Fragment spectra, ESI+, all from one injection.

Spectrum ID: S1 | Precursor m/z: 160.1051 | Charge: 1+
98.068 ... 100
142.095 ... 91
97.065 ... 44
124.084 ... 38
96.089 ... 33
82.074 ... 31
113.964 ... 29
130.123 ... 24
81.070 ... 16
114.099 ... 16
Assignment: Neutral losses: H2O to 142.095, 2 H2O to 124.084, CH2O2 to 114.099, CH2O2 + H2O to 96.089. Ion formula C8H15O3+; adduct and structure open. The selected precursor is its M+1 isotope peak. Retention time: 65 s.

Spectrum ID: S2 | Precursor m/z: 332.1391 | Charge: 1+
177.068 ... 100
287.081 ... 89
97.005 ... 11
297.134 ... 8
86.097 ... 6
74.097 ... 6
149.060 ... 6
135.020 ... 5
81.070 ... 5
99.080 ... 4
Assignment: Neutral losses: C2H7N to 287.081. Low-mass fragments fit 86.097 C5H12N+, 74.097 C4H12N+. Candidate ion formulas, none certain: C11H28NO6P2+ 0.08. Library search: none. Retention time: 131 s.

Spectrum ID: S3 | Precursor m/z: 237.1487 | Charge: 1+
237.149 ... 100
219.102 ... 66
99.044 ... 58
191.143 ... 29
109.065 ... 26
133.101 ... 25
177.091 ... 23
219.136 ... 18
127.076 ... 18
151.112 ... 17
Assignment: Neutral losses: CH2O2 to 191.143. Ion formula C14H21O3+; adduct and structure open. Retention time: 152 s.

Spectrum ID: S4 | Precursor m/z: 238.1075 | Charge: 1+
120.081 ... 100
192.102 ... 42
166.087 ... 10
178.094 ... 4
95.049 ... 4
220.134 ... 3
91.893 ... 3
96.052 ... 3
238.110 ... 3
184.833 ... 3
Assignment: Neutral losses: CH2O2 to 192.102. Tentatively N-lactoyl-phenylalanine, CC(O)C(=O)NC(Cc1ccccc1)C(=O)O (C12H15NO4, [M+H]+). Retention time: 163 s.
Candidates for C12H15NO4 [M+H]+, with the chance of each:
- 0.58 N-lactoyl-phenylalanine, CC(O)C(=O)NC(Cc1ccccc1)C(=O)O
- 0.07 3-hydroxypropionyl phenylalanine, O=C(CCO)NC(Cc1ccccc1)C(=O)O
- 0.35 none of these

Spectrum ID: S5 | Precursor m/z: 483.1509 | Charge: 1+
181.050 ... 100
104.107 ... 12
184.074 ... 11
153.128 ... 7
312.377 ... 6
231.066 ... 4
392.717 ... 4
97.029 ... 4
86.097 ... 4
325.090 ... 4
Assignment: Ion C22H27O12+, likely [M+H]+ of C22H26O12; structure open. Retention time: 168 s.
Candidates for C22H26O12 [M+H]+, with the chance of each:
- 0.19 4-Hydroxy-2-methoxyphenol 1-O-(6-O-syringoyl)glucoside, COc1cc(O)ccc1OC1OC(COC(=O)c2cc(OC)c(O)c(OC)c2)C(O)C(O)C1O
- 0.09 COc1cc(OC2OC(COC(=O)c3cc(OC)c(O)c(OC)c3)C(O)C(O)C2O)ccc1O
- 0.72 none of these

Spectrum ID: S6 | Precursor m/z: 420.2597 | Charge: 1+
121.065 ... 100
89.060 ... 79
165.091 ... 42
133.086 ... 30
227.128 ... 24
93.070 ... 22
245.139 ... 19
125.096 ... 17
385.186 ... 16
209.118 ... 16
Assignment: Ion formula probably C20H38NO8+. Retention time: 212 s.

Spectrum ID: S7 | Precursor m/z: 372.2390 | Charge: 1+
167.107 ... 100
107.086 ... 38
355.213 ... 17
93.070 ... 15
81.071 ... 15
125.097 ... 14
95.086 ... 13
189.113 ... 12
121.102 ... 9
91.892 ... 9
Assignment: Neutral losses: NH3 to 355.213. Ion C19H34NO6+, likely [M+NH4]+ of C19H30O6; structure open. Retention time: 259 s.

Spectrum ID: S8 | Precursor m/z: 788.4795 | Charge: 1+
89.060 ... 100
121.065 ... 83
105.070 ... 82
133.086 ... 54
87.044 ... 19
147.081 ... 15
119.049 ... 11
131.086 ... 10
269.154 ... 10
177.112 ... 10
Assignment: Ion C40H70NO14+, likely [M+NH4]+ of C40H66O14; structure open. Retention time: 283 s.

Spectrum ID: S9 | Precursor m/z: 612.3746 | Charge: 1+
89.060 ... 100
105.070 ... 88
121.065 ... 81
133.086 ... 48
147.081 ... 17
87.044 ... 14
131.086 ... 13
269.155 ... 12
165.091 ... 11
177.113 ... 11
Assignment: Ion C32H54NO10+, likely [M+NH4]+ of C32H50O10; structure open. Retention time: 283 s.
Candidates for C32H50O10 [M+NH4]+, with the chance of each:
- 0.09 CC(c1ccccc1)c1ccc(OCCOCCOCCOCCOCCOCCOCCOCCOCCO)cc1 (in silico)
- 0.03 OCCOCCOCCOCCOCCOCCOCCOCCOCCOc1ccccc1CCc1ccccc1 (in silico)
- 0.88 none of these

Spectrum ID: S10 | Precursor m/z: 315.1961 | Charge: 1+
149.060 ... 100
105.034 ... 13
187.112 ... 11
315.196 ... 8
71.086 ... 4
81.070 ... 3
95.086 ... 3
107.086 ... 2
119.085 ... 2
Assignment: Ion C20H27O3+, likely [M+H]+ of C20H26O3; structure open. Retention time: 308 s.
Candidates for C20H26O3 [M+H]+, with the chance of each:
- 0.25 CC(C)c1ccc2c(c1)C(=O)CC1C(C)(C(=O)O)CCCC21C
- 0.12 CC(C)c1ccc2c(c1)C(=O)CC1C(C)(OC=O)CCCC21C
- 0.07 C=C(CO)c1ccc2c(c1)CCC1C(C)(C(=O)O)CCCC21C
- 0.05 Estradiol acetate, CC(=O)Oc1ccc2c(c1)CCC1C2CCC2(C)C(O)CCC12
- 0.03 CC(C)c1c(O)ccc2c1C=CC1C(C)(C(=O)O)CCCC21C
- 0.48 none of these

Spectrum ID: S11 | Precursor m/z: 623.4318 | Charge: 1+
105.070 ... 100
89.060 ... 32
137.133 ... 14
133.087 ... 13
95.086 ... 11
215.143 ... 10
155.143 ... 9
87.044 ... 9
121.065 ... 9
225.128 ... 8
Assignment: Low-mass fragments fit 137.133 C10H17+, 105.070 C8H9+, 89.060 C4H9O2+. Formula: undetermined. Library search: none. Retention time: 319 s.

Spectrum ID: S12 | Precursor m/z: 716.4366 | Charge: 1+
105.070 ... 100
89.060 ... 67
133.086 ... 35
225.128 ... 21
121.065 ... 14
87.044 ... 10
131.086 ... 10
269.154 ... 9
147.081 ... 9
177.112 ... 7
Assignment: Ion formula probably C40H62NO10+. Retention time: 330 s.

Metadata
Organism or sample type: Homo sapiens
MS platform: Q Exactive
Material: skin swab
Study: Pharm vs Control Skin study
